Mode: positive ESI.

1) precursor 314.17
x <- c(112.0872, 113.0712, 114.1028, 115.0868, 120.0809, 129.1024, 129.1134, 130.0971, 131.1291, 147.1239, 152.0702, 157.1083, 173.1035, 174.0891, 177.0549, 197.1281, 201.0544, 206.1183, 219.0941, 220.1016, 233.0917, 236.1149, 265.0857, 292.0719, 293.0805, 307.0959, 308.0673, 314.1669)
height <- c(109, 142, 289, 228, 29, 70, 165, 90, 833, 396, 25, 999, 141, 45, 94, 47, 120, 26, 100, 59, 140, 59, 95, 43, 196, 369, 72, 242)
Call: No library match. No confident formula. By mass alone: 157.1083 C6H13N4O+, 147.1239 C5H15N4O+, 131.1291 C5H15N4+, 130.0971 C5H12N3O+, 129.1134 C5H13N4+, 129.1024 C6H13N2O+, 115.0868 C5H11N2O+, 113.0712 C5H9N2O+. Elutes at 2.2 min.

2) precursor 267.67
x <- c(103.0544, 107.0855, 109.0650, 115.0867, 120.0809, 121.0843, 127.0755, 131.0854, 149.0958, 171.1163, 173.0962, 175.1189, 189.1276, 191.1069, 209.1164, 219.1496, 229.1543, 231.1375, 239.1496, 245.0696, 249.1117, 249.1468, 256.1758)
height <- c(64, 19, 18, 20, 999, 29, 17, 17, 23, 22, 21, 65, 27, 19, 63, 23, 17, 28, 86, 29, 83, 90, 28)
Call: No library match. No confident formula. Elutes at 2.2 min.

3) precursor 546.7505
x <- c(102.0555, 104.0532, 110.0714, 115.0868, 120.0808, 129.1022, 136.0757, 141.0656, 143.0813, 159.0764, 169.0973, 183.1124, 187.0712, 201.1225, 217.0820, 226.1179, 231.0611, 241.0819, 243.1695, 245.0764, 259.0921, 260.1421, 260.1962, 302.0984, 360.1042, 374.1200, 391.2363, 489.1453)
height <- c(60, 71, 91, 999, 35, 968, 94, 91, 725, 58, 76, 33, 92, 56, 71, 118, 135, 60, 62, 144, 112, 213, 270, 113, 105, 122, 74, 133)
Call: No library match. No confident formula. By mass alone: 169.0973 C8H13N2O2+, 159.0764 C6H11N2O3+, 143.0813 C6H11N2O2+, 141.0656 C6H9N2O2+, 136.0757 C8H10NO+, 129.1022 C6H13N2O+, 115.0868 C5H11N2O+, 102.0555 C4H8NO2+. Elutes at 2.3 min.

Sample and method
Organisms in the study include: Homo sapiens, Felis catus
MS platform: qExactive
Preparation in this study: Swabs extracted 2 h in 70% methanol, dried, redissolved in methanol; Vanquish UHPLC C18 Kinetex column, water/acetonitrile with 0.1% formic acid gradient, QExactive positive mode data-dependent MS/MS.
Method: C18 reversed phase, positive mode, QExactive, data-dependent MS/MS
Extract: 70% methanol swab extract
Study: Fermentation Festival Samples GNPS
